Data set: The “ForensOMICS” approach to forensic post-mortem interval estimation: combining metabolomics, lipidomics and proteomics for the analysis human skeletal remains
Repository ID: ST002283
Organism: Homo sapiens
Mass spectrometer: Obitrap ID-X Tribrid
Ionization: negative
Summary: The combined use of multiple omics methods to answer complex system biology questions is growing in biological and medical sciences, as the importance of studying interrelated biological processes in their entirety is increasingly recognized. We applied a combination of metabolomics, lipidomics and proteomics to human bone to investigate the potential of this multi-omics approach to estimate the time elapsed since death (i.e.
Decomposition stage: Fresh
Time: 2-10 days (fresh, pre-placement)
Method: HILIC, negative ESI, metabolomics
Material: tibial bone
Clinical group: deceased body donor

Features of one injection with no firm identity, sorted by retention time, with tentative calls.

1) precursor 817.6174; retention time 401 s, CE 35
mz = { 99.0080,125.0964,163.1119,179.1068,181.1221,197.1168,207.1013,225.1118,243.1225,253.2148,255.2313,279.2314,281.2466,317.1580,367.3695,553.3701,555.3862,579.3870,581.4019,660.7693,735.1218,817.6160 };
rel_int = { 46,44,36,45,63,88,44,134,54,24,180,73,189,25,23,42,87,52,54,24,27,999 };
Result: C49H85O9-; most likely C49H86O9 as [M-H]-. No structure assigned. Likely class: Glycerolipids. Confidence 0.86.
Peak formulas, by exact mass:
- 99.0080: C4H3O3-
- 125.0964: C8H13O-
- 163.1119: C11H15O-
- 179.1068: C11H15O2-
- 181.1221: C11H17O2-
- 197.1168: C11H17O3-
- 207.1013: C12H15O3-
- 225.1118: C12H17O4-
- 243.1225: C12H19O5-
- 255.2313: C16H31O2-
- 279.2314: C18H31O2-
- 281.2466: C18H33O2-
- 317.1580: C15H25O7-
- 553.3701: C31H53O8-
- 555.3862: C31H55O8-
- 579.3870: C33H55O8-
- 581.4019: C33H57O8-
- 817.6160: C49H85O9- precursor

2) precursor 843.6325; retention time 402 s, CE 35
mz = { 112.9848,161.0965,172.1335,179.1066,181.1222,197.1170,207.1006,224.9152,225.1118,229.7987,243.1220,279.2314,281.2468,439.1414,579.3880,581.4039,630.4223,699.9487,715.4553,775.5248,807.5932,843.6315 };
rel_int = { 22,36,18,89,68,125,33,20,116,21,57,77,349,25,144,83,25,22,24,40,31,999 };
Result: Tentative composition C51H87O9-.
Peak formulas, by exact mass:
- 161.0965: C11H13O-
- 179.1066: C11H15O2-
- 181.1222: C11H17O2-
- 197.1170: C11H17O3-
- 207.1006: C12H15O3-
- 225.1118: C12H17O4-
- 243.1220: C12H19O5-
- 279.2314: C18H31O2-
- 281.2468: C18H33O2-
- 579.3880: C33H55O8-
- 581.4039: C33H57O8-
- 843.6315: C51H87O9- precursor

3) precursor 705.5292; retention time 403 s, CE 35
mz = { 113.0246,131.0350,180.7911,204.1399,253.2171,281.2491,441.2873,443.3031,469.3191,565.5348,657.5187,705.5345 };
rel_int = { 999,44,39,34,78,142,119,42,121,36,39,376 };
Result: Tentative composition C42H73O8-.
Peak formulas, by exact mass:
- 113.0246: C5H5O3-
- 131.0350: C5H7O4-
- 705.5345: C42H73O8- precursor

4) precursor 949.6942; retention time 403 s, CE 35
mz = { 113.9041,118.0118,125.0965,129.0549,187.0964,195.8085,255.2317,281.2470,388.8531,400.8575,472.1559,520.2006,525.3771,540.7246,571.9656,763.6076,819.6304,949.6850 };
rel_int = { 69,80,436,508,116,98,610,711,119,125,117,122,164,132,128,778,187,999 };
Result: Formula: undetermined. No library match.

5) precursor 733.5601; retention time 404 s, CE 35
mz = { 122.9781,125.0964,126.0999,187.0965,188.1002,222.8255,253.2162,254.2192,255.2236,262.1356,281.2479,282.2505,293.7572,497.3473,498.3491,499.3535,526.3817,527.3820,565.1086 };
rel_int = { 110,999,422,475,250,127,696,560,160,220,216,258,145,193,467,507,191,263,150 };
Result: Tentative composition C44H77O8-.

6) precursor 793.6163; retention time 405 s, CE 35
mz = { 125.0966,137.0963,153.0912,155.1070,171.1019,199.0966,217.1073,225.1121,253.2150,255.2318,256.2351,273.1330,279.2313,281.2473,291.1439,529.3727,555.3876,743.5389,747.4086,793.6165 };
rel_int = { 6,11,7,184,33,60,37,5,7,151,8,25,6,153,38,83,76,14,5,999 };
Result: Tentative composition C47H85O9-.
Peak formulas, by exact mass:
- 137.0963: C9H13O-
- 155.1070: C9H15O2-
- 171.1019: C9H15O3-
- 199.0966: C10H15O4-
- 217.1073: C10H17O5-
- 255.2318: C16H31O2-
- 273.1330: C13H21O6-
- 281.2473: C18H33O2-
- 291.1439: C13H23O7-
- 529.3727: C29H53O8-
- 555.3876: C31H55O8-
- 793.6165: C47H85O9- precursor

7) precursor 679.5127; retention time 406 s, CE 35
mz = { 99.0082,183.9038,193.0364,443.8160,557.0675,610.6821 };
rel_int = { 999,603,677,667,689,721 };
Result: Tentative composition C40H71O8-. Much of the strong signal is not assigned to this ion.

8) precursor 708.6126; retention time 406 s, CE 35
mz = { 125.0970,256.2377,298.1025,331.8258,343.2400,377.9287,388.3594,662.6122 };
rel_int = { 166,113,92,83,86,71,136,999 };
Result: Tentative composition C43H82NO6-. This scan alone may not settle the call.

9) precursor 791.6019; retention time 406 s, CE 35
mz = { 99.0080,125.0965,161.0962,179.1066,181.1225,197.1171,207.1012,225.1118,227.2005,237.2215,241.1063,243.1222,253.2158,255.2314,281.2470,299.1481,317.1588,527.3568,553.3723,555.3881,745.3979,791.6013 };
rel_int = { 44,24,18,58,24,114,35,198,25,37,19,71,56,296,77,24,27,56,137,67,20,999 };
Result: Tentative composition C47H83O9-. Confidence 0.67.
Peak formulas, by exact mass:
- 99.0080: C4H3O3-
- 125.0965: C8H13O-
- 161.0962: C11H13O-
- 179.1066: C11H15O2-
- 181.1225: C11H17O2-
- 197.1171: C11H17O3-
- 207.1012: C12H15O3-
- 225.1118: C12H17O4-
- 227.2005: C14H27O2-
- 237.2215: C16H29O-
- 241.1063: C12H17O5-
- 243.1222: C12H19O5-
- 253.2158: C16H29O2-
- 255.2314: C16H31O2-
- 281.2470: C18H33O2-
- 299.1481: C15H23O6-
- 317.1588: C15H25O7-
- 527.3568: C29H51O8-
- 553.3723: C31H53O8-
- 555.3881: C31H55O8-
- 791.6013: C47H83O9- precursor

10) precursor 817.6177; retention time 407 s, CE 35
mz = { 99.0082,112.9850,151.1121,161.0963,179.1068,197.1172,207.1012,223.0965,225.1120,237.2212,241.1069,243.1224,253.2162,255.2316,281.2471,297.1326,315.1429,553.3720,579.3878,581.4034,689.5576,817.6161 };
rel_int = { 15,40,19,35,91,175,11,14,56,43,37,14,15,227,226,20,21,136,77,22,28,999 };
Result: Tentative composition C49H85O9-.
Peak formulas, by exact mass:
- 99.0082: C4H3O3-
- 151.1121: C10H15O-
- 161.0963: C11H13O-
- 179.1068: C11H15O2-
- 197.1172: C11H17O3-
- 207.1012: C12H15O3-
- 223.0965: C12H15O4-
- 225.1120: C12H17O4-
- 237.2212: C16H29O-
- 241.1069: C12H17O5-
- 243.1224: C12H19O5-
- 253.2162: C16H29O2-
- 255.2316: C16H31O2-
- 281.2471: C18H33O2-
- 297.1326: C15H21O6-
- 315.1429: C15H23O7-
- 553.3720: C31H53O8-
- 579.3878: C33H55O8-
- 581.4034: C33H57O8-
- 817.6161: C49H85O9- precursor

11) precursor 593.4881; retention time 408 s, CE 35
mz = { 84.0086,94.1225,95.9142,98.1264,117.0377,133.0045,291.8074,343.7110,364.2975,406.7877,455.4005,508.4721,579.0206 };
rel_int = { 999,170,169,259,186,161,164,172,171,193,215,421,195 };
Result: Tentative formulas, best first: C35H65N2O5- 0.24. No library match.

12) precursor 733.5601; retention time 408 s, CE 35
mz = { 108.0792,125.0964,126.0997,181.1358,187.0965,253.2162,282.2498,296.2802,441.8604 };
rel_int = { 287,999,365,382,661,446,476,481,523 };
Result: Tentative composition C44H77O8-. Much of the strong signal is not assigned to this ion.

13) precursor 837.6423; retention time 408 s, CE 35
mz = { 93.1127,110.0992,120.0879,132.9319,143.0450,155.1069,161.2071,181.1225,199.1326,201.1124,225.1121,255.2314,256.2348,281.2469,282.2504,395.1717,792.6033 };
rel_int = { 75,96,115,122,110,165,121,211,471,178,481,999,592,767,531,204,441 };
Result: Formula: undetermined. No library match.

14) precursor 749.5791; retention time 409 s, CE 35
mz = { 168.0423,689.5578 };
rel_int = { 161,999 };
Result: Probably SM 34:0;O2, C39H81N2O6P, as [M+HCOO]-. Confidence 0.74.
Peak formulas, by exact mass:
- 168.0423: C4H11NO4P-
- 689.5578: C38H78N2O6P- (C2H4O2 lost)

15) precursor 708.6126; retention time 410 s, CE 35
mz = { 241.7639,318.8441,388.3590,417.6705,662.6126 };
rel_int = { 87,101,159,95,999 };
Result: Tentative composition C43H82NO6-.

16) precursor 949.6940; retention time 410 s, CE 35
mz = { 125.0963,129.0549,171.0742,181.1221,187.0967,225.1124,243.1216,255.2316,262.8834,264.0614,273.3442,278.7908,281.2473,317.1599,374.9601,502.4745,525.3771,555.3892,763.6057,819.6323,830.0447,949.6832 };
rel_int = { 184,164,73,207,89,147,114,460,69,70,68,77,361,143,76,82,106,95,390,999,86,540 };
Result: Formula: undetermined. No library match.

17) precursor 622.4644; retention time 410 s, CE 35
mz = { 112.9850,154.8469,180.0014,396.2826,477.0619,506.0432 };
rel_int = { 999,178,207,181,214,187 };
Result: Tentative composition C34H65NNaO7-. This ion alone may not settle the call. Confidence 0.76.
Peak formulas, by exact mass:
- 112.9850: C2H2NaO4-

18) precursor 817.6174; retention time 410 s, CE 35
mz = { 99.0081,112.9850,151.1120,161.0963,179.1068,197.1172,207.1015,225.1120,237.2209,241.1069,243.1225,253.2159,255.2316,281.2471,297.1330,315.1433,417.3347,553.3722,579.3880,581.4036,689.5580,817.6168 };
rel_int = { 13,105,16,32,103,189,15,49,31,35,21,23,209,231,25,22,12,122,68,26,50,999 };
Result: Tentative composition C49H85O9-.
Peak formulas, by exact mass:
- 99.0081: C4H3O3-
- 151.1120: C10H15O-
- 161.0963: C11H13O-
- 179.1068: C11H15O2-
- 197.1172: C11H17O3-
- 207.1015: C12H15O3-
- 225.1120: C12H17O4-
- 237.2209: C16H29O-
- 241.1069: C12H17O5-
- 243.1225: C12H19O5-
- 253.2159: C16H29O2-
- 255.2316: C16H31O2-
- 281.2471: C18H33O2-
- 297.1330: C15H21O6-
- 315.1433: C15H23O7-
- 417.3347: C27H45O3-
- 553.3722: C31H53O8-
- 579.3880: C33H55O8-
- 581.4036: C33H57O8-
- 817.6168: C49H85O9- precursor

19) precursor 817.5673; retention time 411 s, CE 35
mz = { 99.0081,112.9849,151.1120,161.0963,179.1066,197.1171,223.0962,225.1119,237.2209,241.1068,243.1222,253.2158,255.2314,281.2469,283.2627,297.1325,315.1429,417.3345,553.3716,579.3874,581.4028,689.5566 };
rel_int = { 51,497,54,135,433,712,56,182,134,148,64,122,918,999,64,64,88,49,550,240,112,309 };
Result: Tentative composition C41H83N2NaO10P-. This ion alone may not settle the call. Confidence 0.80. The spectrum may be mixed.
Peak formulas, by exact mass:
- 112.9849: C2H2NaO4-
- 151.1120: C10H15O-
- 161.0963: C11H13O-
- 179.1066: C11H15O2-
- 237.2209: C16H29O-
- 253.2158: C16H29O2-
- 255.2314: C16H31O2-
- 281.2469: C18H33O2-
- 283.2627: C18H35O2-
- 553.3716: C28H55N2NaO5P-
- 581.4028: C30H59N2NaO5P-
- 689.5566: C38H78N2O6P- (C3H5NaO4 lost)

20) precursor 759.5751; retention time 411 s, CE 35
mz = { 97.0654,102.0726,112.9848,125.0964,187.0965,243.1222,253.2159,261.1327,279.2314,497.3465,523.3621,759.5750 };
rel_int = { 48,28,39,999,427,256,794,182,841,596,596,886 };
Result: Tentative composition C46H79O8-.
Peak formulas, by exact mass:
- 97.0654: C6H9O-
- 125.0964: C8H13O-
- 187.0965: C9H15O4-
- 243.1222: C12H19O5-
- 253.2159: C16H29O2-
- 261.1327: C12H21O6-
- 279.2314: C18H31O2-
- 497.3465: C28H49O7-
- 523.3621: C30H51O7-
- 759.5750: C46H79O8- precursor

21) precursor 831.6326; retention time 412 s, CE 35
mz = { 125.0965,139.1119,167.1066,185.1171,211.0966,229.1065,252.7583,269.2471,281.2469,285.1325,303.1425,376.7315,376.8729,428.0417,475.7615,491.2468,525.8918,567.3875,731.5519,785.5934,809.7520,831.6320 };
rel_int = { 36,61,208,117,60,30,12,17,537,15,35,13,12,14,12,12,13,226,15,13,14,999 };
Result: Tentative composition C50H87O9-.
Peak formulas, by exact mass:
- 125.0965: C8H13O-
- 139.1119: C9H15O-
- 167.1066: C10H15O2-
- 185.1171: C10H17O3-
- 211.0966: C11H15O4-
- 229.1065: C11H17O5-
- 281.2469: C18H33O2-
- 303.1425: C14H23O7-
- 567.3875: C32H55O8-
- 831.6320: C50H87O9- precursor

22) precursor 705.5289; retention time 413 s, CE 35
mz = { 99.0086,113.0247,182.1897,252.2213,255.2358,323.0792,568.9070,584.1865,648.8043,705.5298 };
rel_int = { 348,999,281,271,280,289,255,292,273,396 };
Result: Tentative composition C42H73O8-.
